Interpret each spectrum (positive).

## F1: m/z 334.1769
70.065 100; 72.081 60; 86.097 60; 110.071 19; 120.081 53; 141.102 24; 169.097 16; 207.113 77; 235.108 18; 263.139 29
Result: Tentative composition C17H24N3O4+. Estimated probability 0.64. Eluted at 124 s.
Peaks: 263.139 C14H19N2O3+ (loss of C3H5NO) | 235.108 C12H15N2O3+ (loss of C5H9NO) | 207.113 C11H15N2O2+ (loss of C6H9NO2) | 169.097 C8H13N2O2+ (loss of C9H11NO2) | 141.102 C7H13N2O+ (loss of C10H11NO3) | 120.081 C8H10N+ | 110.071 C5H8N3+ | 86.097 C5H12N+ | 72.081 C4H10N+ | 70.065 C4H8N+

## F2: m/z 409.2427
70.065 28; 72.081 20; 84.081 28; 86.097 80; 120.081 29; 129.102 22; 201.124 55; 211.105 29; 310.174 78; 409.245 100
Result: Low-mass fragments fit 120.081 C8H10N+, 86.097 C5H12N+, 84.081 C5H10N+, 72.081 C4H10N+, 70.065 C4H8N+. Possible markers: 120.081 (phenylalanine immonium), 86.097 (leucine or isoleucine immonium), 84.081 (lysine or pipecolate immonium). No formula scored well. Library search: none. Eluted at 124 s.

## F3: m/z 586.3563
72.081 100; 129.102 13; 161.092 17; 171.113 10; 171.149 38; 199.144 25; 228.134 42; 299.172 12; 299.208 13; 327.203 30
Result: Ion C26H48N7O8+, likely [M+H]+ of C26H47N7O8; structure open. Estimated probability 0.71. Eluted at 125 s.
Peaks: 299.208 C14H27N4O3+ | 299.172 C13H23N4O4+ | 228.134 C10H18N3O3+ | 199.144 C10H19N2O2+ | 171.149 C9H19N2O+ | 171.113 C8H15N2O2+ | 161.092 C6H13N2O3+ | 72.081 C4H10N+

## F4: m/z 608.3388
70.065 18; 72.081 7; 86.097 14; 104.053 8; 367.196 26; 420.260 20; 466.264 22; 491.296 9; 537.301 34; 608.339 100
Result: Ion C26H47N7NaO8+, likely [M+Na]+ of C26H47N7O8; structure open. Estimated probability 0.71. Eluted at 125 s.
Peaks: 608.339 precursor | 537.301 C23H42N6NaO7+ (loss of C3H5NO) | 491.296 C22H40N6NaO5+ (loss of C4H7NO3) | 367.196 C15H28N4NaO5+ | 86.097 C5H12N+ | 72.081 C4H10N+ | 70.065 C4H8N+

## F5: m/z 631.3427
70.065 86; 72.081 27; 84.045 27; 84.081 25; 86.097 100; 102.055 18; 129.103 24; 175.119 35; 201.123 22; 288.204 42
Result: Ion C26H47N8O10+, likely [M+H]+ of C26H46N8O10; structure open. Estimated probability 0.87. Eluted at 126 s.
Peaks: 288.204 C12H26N5O3+ | 201.123 C9H17N2O3+ | 175.119 C6H15N4O2+ | 102.055 C4H8NO2+ | 86.097 C5H12N+ | 84.081 C5H10N+ | 84.045 C4H6NO+ | 72.081 C4H10N+ | 70.065 C4H8N+

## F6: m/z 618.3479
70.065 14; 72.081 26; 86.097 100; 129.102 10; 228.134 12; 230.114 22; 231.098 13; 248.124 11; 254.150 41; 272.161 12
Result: Tentative composition C26H48N7O10+. Estimated probability 0.75. Eluted at 126 s.
Peaks: 254.150 C12H20N3O3+ | 248.124 C9H18N3O5+ | 231.098 C9H15N2O5+ | 230.114 C9H16N3O4+ | 228.134 C10H18N3O3+ | 86.097 C5H12N+ | 72.081 C4H10N+ | 70.065 C4H8N+
Ranked candidates for C26H47N7O10 [M+H]+: CC(C)CC(NC(=O)C(NC(=O)CN)C(C)O)C(=O)NC(C(=O)NC(CCC(N)=O)C(=O)NC(C(=O)O)C(C)O)C(C)C (in silico), p=0.12 | something else, p=0.88

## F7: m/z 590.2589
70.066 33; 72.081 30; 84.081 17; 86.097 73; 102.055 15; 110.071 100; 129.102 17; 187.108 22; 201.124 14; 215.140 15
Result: Ion C26H36N7O9+, likely [M+H]+ of C26H35N7O9; structure open. Likely class: Polypeptides. Estimated probability 0.89. Eluted at 127 s.
Peaks: 215.140 C10H19N2O3+ | 201.124 C9H17N2O3+ | 187.108 C8H15N2O3+ | 110.071 C5H8N3+ | 102.055 C4H8NO2+ | 86.097 C5H12N+ | 84.081 C5H10N+ | 72.081 C4H10N+ | 70.066 C4H8N+
Ranked candidates for C26H35N7O9 [M+H]+: CC(NC(=O)C(NC(=O)C(N)CC(=O)O)C(C)O)C(=O)NC(Cc1cnc[nH]1)C(=O)NC(Cc1ccccc1)C(=O)O (in silico), p=0.04 | CC(NC(=O)C(CCC(=O)O)NC(=O)C(N)CO)C(=O)NC(Cc1cnc[nH]1)C(=O)NC(Cc1ccccc1)C(=O)O (in silico), p=0.03 | CC(NC(=O)C(CO)NC(=O)C(N)CCC(=O)O)C(=O)NC(Cc1cnc[nH]1)C(=O)NC(Cc1ccccc1)C(=O)O (in silico), p=0.03 | something else, p=0.90

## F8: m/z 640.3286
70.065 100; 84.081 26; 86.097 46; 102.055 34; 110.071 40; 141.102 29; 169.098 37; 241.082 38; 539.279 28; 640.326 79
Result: Low-mass fragments fit 169.098 C8H13N2O2+, 141.102 C7H13N2O+, 110.071 C5H8N3+, 102.055 C4H8NO2+, 86.097 C5H12N+, 84.081 C5H10N+, 70.065 C4H8N+. Possible markers: 110.071 (histidine immonium), 86.097 (leucine or isoleucine immonium), 84.081 (lysine or pipecolate immonium). No formula scored well. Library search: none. Eluted at 128 s.

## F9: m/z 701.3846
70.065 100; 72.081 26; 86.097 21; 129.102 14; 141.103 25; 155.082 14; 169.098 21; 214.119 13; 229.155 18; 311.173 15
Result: Tentative composition C30H53N8O11+. This ion alone may not settle the call. Estimated probability 0.50. Eluted at 129 s.
Peaks: 229.155 C11H21N2O3+ | 214.119 C9H16N3O3+ | 169.098 C8H13N2O2+ | 155.082 C7H11N2O2+ | 141.103 C7H13N2O+ | 86.097 C5H12N+ | 72.081 C4H10N+ | 70.065 C4H8N+

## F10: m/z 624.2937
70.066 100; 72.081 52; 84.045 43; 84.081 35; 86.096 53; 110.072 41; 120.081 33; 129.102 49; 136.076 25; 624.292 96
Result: Low-mass fragments fit 136.076 C8H10NO+, 120.081 C8H10N+, 110.072 C5H8N3+, 86.096 C5H12N+, 84.081 C5H10N+, 84.045 C4H6NO+, 72.081 C4H10N+, 70.066 C4H8N+. Possible markers: 136.076 (tyrosine immonium), 120.081 (phenylalanine immonium), 110.072 (histidine immonium). No formula scored well. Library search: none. Eluted at 129 s.

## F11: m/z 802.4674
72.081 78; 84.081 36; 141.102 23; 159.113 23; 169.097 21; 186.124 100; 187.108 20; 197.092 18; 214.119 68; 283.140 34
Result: Low-mass fragments fit 169.097 C8H13N2O2+, 159.113 C7H15N2O2+, 141.102 C7H13N2O+, 84.081 C5H10N+, 72.081 C4H10N+. Possible markers: 84.081 (lysine or pipecolate immonium). No formula scored well. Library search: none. Eluted at 130 s.

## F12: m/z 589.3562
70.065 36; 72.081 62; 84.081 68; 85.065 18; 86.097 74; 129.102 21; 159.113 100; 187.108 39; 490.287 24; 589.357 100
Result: Low-mass fragments fit 159.113 C7H15N2O2+, 86.097 C5H12N+, 85.065 C5H9O+, 84.081 C5H10N+, 72.081 C4H10N+, 70.065 C4H8N+. Possible markers: 86.097 (leucine or isoleucine immonium), 84.081 (lysine or pipecolate immonium), 70.065 (proline immonium). Formula candidates: C26H49N6O9+, score 0.23. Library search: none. Eluted at 131 s.

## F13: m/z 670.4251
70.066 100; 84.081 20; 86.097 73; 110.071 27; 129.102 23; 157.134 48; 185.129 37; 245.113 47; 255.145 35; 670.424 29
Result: Ion C30H56N9O8+, likely [M+H]+ of C30H55N9O8; structure open. Estimated probability 0.72. Eluted at 131 s.
Peaks: 670.424 precursor | 245.113 C10H17N2O5+ | 185.129 C9H17N2O2+ | 157.134 C8H17N2O+ | 110.071 C5H8N3+ | 86.097 C5H12N+ | 84.081 C5H10N+ | 70.066 C4H8N+

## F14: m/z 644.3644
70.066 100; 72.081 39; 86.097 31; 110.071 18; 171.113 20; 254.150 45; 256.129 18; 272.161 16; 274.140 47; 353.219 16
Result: Tentative composition C28H50N7O10+. The call may need more than this one scan. Estimated probability 0.64. Eluted at 131 s.
Peaks: 274.140 C11H20N3O5+ | 256.129 C11H18N3O4+ | 254.150 C12H20N3O3+ | 171.113 C8H15N2O2+ | 110.071 C5H8N3+ | 86.097 C5H12N+ | 72.081 C4H10N+ | 70.066 C4H8N+

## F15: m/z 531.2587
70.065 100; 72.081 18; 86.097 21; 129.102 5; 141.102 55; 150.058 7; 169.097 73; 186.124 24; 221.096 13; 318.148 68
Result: Tentative composition C22H39N6O7S+. Estimated probability 0.70. Eluted at 134 s.
Peaks: 186.124 C8H16N3O2+ | 169.097 C8H13N2O2+ | 150.058 C5H12NO2S+ | 141.102 C7H13N2O+ | 86.097 C5H12N+ | 72.081 C4H10N+ | 70.065 C4H8N+
Ranked candidates for C22H38N6O7S [M+H]+: CSCCC(NC(=O)C(C)NC(=O)C1CCCN1C(=O)C(NC(=O)C(N)CC(N)=O)C(C)C)C(=O)O (in silico), p=0.17 | something else, p=0.83

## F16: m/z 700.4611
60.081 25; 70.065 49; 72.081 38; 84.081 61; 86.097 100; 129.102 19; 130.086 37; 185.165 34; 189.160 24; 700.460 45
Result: Low-mass fragments fit 130.086 C6H12NO2+, 86.097 C5H12N+, 84.081 C5H10N+, 72.081 C4H10N+, 70.065 C4H8N+, 60.081 C3H10N+. Possible markers: 86.097 (leucine or isoleucine immonium), 84.081 (lysine or pipecolate immonium), 70.065 (proline immonium). No formula scored well. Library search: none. Eluted at 134 s.

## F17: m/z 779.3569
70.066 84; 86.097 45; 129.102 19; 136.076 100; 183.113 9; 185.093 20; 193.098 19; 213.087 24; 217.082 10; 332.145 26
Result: Ion C34H51N8O13+, likely [M+H]+ of C34H50N8O13; structure open. Likely class: Polypeptides. Estimated probability 0.78. Eluted at 134 s.
Peaks: 217.082 C8H13N2O5+ | 213.087 C9H13N2O4+ | 193.098 C10H13N2O2+ | 185.093 C8H13N2O3+ | 183.113 C9H15N2O2+ | 136.076 C8H10NO+ | 86.097 C5H12N+ | 70.066 C4H8N+

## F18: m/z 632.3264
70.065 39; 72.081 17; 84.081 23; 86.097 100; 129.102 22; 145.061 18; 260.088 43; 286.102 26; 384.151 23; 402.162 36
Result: Ion C26H46N7O11+, likely [M+H]+ of C26H45N7O11; structure open. Estimated probability 0.74. Eluted at 135 s.
Peaks: 402.162 C15H24N5O8+ | 286.102 C9H14N6O5+• | 260.088 C9H14N3O6+ | 145.061 C5H9N2O3+ | 86.097 C5H12N+ | 84.081 C5H10N+ | 72.081 C4H10N+ | 70.065 C4H8N+

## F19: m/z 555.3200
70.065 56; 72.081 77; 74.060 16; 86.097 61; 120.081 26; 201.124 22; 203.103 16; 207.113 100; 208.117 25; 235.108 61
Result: Low-mass fragments fit 120.081 C8H10N+, 86.097 C5H12N+, 74.060 C3H8NO+, 72.081 C4H10N+, 70.065 C4H8N+. Possible markers: 120.081 (phenylalanine immonium), 86.097 (leucine or isoleucine immonium), 70.065 (proline immonium). No formula scored well. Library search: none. Eluted at 136 s.

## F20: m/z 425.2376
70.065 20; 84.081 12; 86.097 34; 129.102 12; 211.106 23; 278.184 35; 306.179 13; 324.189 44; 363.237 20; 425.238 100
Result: Ion C18H34N4NaO6+, likely [M+Na]+ of C18H34N4O6; structure open. Estimated probability 0.74. Eluted at 136 s.
Peaks: 425.238 precursor | 363.237 C17H32N4NaO3+ (loss of CH2O3) | 324.189 C14H27N3NaO4+ (loss of C4H7NO2) | 306.179 C14H25N3NaO3+ (loss of C4H9NO3) | 278.184 C13H25N3NaO2+ (loss of C5H9NO4) | 211.106 C8H16N2NaO3+ | 86.097 C5H12N+ | 84.081 C5H10N+ | 70.065 C4H8N+

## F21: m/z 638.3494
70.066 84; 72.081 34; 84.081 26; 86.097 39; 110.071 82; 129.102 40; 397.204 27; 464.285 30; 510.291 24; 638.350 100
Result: Ion C27H49N7NaO9+, likely [M+Na]+ of C27H49N7O9; structure open. This ion alone may not settle the call. Estimated probability 0.75. Eluted at 137 s.
Peaks: 638.350 precursor | 397.204 C13H29N6O8+ | 110.071 C5H8N3+ | 86.097 C5H12N+ | 84.081 C5H10N+ | 72.081 C4H10N+ | 70.066 C4H8N+

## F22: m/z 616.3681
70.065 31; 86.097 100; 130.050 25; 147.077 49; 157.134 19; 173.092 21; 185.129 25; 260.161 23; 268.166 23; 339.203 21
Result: Ion C27H50N7O9+, likely [M+H]+ of C27H49N7O9; structure open. Estimated probability 0.80. Eluted at 137 s.
Peaks: 339.203 C16H27N4O4+ | 268.166 C13H22N3O3+ | 260.161 C11H22N3O4+ | 185.129 C9H17N2O2+ | 173.092 C7H13N2O3+ | 157.134 C8H17N2O+ | 147.077 C5H11N2O3+ | 130.050 C5H8NO3+ | 86.097 C5H12N+ | 70.065 C4H8N+

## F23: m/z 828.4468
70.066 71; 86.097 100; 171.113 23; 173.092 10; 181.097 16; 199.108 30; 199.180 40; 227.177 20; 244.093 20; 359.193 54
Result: Tentative composition C36H62N9O13+. Likely class: Polypeptides. Estimated probability 0.71. Eluted at 138 s.
Peaks: 244.093 C9H14N3O5+ | 199.180 C11H23N2O+ | 199.108 C9H15N2O3+ | 181.097 C9H13N2O2+ | 173.092 C7H13N2O3+ | 171.113 C8H15N2O2+ | 86.097 C5H12N+ | 70.066 C4H8N+

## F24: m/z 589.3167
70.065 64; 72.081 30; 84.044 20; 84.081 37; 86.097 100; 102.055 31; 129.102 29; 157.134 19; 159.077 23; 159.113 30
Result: Low-mass fragments fit 159.113 C7H15N2O2+, 159.077 C6H11N2O3+, 157.134 C8H17N2O+, 102.055 C4H8NO2+, 86.097 C5H12N+, 84.081 C5H10N+, 84.044 C4H6NO+, 72.081 C4H10N+, 70.065 C4H8N+. Possible markers: 86.097 (leucine or isoleucine immonium), 84.081 (lysine or pipecolate immonium), 84.044 (glutamate or glutamine fragment). No formula scored well. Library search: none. Eluted at 138 s.

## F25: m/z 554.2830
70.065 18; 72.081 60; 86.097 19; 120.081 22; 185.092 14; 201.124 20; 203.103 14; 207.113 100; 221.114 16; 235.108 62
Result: Tentative composition C25H40N5O9+. Estimated probability 0.58. Eluted at 138 s.
Peaks: 235.108 C12H15N2O3+ | 221.114 C8H17N2O5+ | 207.113 C11H15N2O2+ | 203.103 C8H15N2O4+ | 201.124 C9H17N2O3+ | 185.092 C8H13N2O3+ | 120.081 C8H10N+ | 86.097 C5H12N+ | 72.081 C4H10N+ | 70.065 C4H8N+

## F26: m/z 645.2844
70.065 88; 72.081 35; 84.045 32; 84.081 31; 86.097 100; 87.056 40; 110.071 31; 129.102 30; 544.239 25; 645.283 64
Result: Ion C28H42N6NaO10+, likely [M+Na]+ of C28H42N6O10; structure open. This ion alone may not settle the call. Estimated probability 0.73. Eluted at 139 s.
Peaks: 645.283 precursor | 110.071 C5H8N3+ | 87.056 C3H7N2O+ | 86.097 C5H12N+ | 84.081 C5H10N+ | 84.045 C4H6NO+ | 72.081 C4H10N+ | 70.065 C4H8N+

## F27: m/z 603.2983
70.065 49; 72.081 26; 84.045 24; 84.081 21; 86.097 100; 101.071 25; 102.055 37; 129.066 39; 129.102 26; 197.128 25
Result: Tentative composition C25H43N6O11+. This ion alone may not settle the call. Estimated probability 0.68. Eluted at 140 s.
Peaks: 197.128 C10H17N2O2+ | 129.066 C5H9N2O2+ | 102.055 C4H8NO2+ | 101.071 C4H9N2O+ | 86.097 C5H12N+ | 84.081 C5H10N+ | 84.045 C4H6NO+ | 72.081 C4H10N+ | 70.065 C4H8N+

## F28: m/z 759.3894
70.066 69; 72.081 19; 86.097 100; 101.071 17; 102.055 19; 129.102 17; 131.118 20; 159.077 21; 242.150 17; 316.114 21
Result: Tentative composition C32H55N8O13+. This ion alone may not settle the call. Estimated probability 0.57. Eluted at 140 s.
Peaks: 242.150 C11H20N3O3+ | 159.077 C6H11N2O3+ | 131.118 C6H15N2O+ | 102.055 C4H8NO2+ | 101.071 C4H9N2O+ | 86.097 C5H12N+ | 72.081 C4H10N+ | 70.066 C4H8N+

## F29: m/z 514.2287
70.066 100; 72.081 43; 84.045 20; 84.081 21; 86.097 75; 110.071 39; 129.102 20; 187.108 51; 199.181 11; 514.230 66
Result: Tentative composition C24H36NO11+. The call may need more than this one scan. Estimated probability 0.61. Eluted at 141 s.

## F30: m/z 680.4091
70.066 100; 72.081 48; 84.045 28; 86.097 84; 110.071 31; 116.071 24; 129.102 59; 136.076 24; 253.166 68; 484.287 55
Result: Tentative composition C31H54N9O8+. This ion alone may not settle the call. Estimated probability 0.53. Eluted at 141 s.
Peaks: 484.287 C21H38N7O6+ (loss of C10H16N2O2) | 253.166 C12H21N4O2+ | 136.076 C8H10NO+ | 116.071 C5H10NO2+ | 110.071 C5H8N3+ | 86.097 C5H12N+ | 84.045 C4H6NO+ | 72.081 C4H10N+ | 70.066 C4H8N+

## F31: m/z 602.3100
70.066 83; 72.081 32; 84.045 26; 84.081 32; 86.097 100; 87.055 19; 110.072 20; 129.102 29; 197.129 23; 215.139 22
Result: Low-mass fragments fit 110.072 C5H8N3+, 87.055 C3H7N2O+, 86.097 C5H12N+, 84.081 C5H10N+, 84.045 C4H6NO+, 72.081 C4H10N+, 70.066 C4H8N+. Possible markers: 110.072 (histidine immonium), 84.081 (lysine or pipecolate immonium), 84.045 (glutamate or glutamine fragment). No formula scored well. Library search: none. Eluted at 142 s.

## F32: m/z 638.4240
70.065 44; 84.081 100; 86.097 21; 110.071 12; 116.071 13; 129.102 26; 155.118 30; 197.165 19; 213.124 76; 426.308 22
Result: Ion C31H56N7O7+, likely [M+H]+ of C31H55N7O7; structure open. Likely class: Polypeptides. Estimated probability 0.89. Eluted at 142 s.
Peaks: 426.308 C21H40N5O4+ | 213.124 C10H17N2O3+ | 197.165 C11H21N2O+ | 155.118 C8H15N2O+ | 116.071 C5H10NO2+ | 110.071 C5H8N3+ | 86.097 C5H12N+ | 84.081 C5H10N+ | 70.065 C4H8N+

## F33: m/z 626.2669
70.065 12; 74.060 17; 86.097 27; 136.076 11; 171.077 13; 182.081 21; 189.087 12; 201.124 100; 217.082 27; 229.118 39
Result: [M+H]+ of C27H39N5O12; a weak lead is CC(C)CC(NC(=O)C(N)CC(=O)O)C(=O)NC(C(=O)NC(CC(=O)O)C(=O)NC(Cc1ccc(O)cc1)C(=O)O)C(C)O or something close to it. Likely class: Polypeptides. Estimated probability 0.52. Eluted at 143 s.
Peaks: 229.118 C10H17N2O4+ | 217.082 C8H13N2O5+ | 201.124 C9H17N2O3+ | 189.087 C7H13N2O4+ | 182.081 C9H12NO3+ | 171.077 C7H11N2O3+ | 136.076 C8H10NO+ | 86.097 C5H12N+ | 74.060 C3H8NO+ | 70.065 C4H8N+
Ranked candidates for C27H39N5O12 [M+H]+: CC(C)CC(NC(=O)C(N)CC(=O)O)C(=O)NC(C(=O)NC(CC(=O)O)C(=O)NC(Cc1ccc(O)cc1)C(=O)O)C(C)O, p=0.52 | something else, p=0.48

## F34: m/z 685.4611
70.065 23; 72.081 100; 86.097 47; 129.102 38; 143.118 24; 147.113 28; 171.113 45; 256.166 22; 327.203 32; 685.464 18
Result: Ion C32H61N8O8+, likely [M+H]+ of C32H60N8O8; structure open. Estimated probability 0.82. Eluted at 143 s.
Peaks: 685.464 precursor | 256.166 C12H22N3O3+ | 171.113 C8H15N2O2+ | 147.113 C6H15N2O2+ | 143.118 C7H15N2O+ | 86.097 C5H12N+ | 72.081 C4H10N+ | 70.065 C4H8N+

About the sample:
Source: Mus musculus
Instrument: Q Exactive
Study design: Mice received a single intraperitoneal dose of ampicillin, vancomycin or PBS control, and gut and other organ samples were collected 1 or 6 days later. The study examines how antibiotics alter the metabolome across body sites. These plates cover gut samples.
Material: stomach
Method: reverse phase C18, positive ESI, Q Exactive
Extract: methanol-water (1:1)
Project: ABX 3D Mouse Plates 1-16
Tags: 3DMouse
Repository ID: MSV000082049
